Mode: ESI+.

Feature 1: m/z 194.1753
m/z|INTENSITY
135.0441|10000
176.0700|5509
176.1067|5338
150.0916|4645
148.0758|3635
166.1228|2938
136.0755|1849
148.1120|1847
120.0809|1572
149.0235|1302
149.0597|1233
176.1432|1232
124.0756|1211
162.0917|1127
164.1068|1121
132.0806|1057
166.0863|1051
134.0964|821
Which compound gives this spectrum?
Not annotated. Eluted at 3.1 min.

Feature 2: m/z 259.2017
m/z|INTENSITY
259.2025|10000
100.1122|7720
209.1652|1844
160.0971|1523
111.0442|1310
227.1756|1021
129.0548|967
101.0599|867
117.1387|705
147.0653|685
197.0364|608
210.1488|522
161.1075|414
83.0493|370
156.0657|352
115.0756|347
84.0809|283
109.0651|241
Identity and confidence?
Tentatively 7-(6-aminohexylamino)-7-oxoheptanoic acid, NCCCCCCNC(=O)CCCCCC(=O)O or a related isomer (C13H26N2O3, [M+H]+). Class: Fatty Acyls. Eluted at 3.2 min.
Candidates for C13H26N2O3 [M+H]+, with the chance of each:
- 7-(6-aminohexylamino)-7-oxoheptanoic acid, NCCCCCCNC(=O)CCCCCC(=O)O: 0.27
- methyl 6-(6-aminohexylamino)-6-oxohexanoate, COC(=O)CCCCC(=O)NCCCCCCN: 0.03
- not listed: 0.70
Annotated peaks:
- 259.2025 C13H27N2O3+ (precursor)
- 227.1756 C12H23N2O2+ (loss of CH4O)
- 210.1488 C12H20NO2+ (loss of CH7NO)
- 209.1652 C12H21N2O+ (loss of CH6O2)
- 161.1075 C10H13N2+ (loss of C3H14O3)
- 160.0971 C7H14NO3+ (loss of C6H13N)
- 129.0548 C6H9O3+ (loss of C7H18N2)
- 117.1387 C6H17N2+ (loss of C7H10O3)
- 115.0756 C6H11O2+ (loss of C7H16N2O)
- 111.0442 C6H7O2+ (loss of C7H20N2O)
- 101.0599 C5H9O2+ (loss of C8H18N2O)
- 100.1122 C6H14N+ (loss of C7H13NO3)
- 83.0493 C5H7O+ (loss of C8H20N2O2)

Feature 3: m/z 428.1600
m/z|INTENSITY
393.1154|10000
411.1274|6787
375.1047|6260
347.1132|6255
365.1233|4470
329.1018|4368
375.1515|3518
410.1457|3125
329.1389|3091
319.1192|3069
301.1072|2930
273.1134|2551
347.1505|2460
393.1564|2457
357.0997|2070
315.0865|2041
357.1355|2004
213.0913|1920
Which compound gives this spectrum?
Reads as metal adduct ion. A better scan would help confirm this. Eluted at 3.2 min.

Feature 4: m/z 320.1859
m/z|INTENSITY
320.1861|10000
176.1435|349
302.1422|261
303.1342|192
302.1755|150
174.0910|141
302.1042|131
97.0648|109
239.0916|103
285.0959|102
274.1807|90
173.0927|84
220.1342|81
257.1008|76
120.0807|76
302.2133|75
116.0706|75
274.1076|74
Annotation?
Best ion formula, uncertain: C18H26NO4+. A better scan would help confirm this. Eluted at 3.2 min.

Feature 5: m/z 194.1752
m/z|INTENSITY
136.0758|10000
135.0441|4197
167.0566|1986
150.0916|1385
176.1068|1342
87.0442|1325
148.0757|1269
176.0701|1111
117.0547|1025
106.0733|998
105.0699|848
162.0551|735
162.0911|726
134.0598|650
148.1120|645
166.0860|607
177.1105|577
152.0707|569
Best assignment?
Not annotated. Eluted at 3.3 min.

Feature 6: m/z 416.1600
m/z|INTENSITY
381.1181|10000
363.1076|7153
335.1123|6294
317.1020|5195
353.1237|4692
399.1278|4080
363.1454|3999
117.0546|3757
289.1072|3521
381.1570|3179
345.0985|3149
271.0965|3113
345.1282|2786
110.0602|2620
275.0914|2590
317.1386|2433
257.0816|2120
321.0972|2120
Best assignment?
By mass alone: 117.0546 C5H9O3+, 110.0602 C6H8NO+. Eluted at 3.3 min.

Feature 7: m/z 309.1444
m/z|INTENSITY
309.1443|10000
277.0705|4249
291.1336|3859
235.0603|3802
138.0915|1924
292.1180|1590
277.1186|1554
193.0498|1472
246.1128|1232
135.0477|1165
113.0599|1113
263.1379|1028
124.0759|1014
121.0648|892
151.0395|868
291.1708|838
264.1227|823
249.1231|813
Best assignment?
Composition C15H21N2O5+; not identified further. A better scan would help confirm this. Eluted at 3.3 min.
Annotated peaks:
- 309.1443 C15H21N2O5+ (precursor)
- 292.1180 C15H18NO5+ (loss of NH3)
- 291.1336 C15H19N2O4+ (loss of H2O)
- 277.1186 C14H17N2O4+ (loss of CH4O)
- 264.1227 C14H18NO4+ (loss of CH3NO)
- 249.1231 C13H17N2O3+ (loss of C2H4O2)
- 246.1128 C14H16NO3+ (loss of CH5NO2)
- 235.0603 C12H11O5+ (loss of C3H10N2)
- 193.0498 C10H9O4+ (loss of C5H12N2O)
- 151.0395 C8H7O3+ (loss of C7H14N2O2)
- 138.0915 C8H12NO+ (loss of C7H9NO4)
- 124.0759 C7H10NO+ (loss of C8H11NO4)
- 121.0648 C8H9O+ (loss of C7H12N2O4)
- 113.0599 C6H9O2+ (loss of C9H12N2O3)

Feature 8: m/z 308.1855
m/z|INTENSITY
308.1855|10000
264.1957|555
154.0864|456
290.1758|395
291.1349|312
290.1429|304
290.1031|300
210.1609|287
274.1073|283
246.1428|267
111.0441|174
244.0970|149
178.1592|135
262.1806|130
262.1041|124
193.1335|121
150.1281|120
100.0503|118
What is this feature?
Composition C17H26NO4+; not identified further. A better scan would help confirm this. Eluted at 3.4 min.
Annotated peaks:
- 308.1855 C17H26NO4+ (precursor)
- 290.1758 C17H24NO3+ (loss of H2O)
- 264.1957 C16H26NO2+ (loss of CO2)
- 262.1806 C16H24NO2+ (loss of CH2O2)
- 178.1592 C12H20N+ (loss of C5H6O4)
- 154.0864 C8H12NO2+ (loss of C9H14O2)
- 150.1281 C10H16N+ (loss of C7H10O4)
- 111.0441 C6H7O2+ (loss of C11H19NO2)

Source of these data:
Source given for the study: environmental samples
MS platform: Q Exactive
Study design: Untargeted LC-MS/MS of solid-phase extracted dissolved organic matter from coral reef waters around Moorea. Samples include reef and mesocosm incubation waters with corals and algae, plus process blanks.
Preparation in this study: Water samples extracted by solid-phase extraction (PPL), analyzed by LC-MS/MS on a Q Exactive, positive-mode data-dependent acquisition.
Sample metadata: extract: solid-phase extraction (PPL); setting: coral reef, Moorea; material: reef seawater dissolved organic matter (PPL extract)
Title: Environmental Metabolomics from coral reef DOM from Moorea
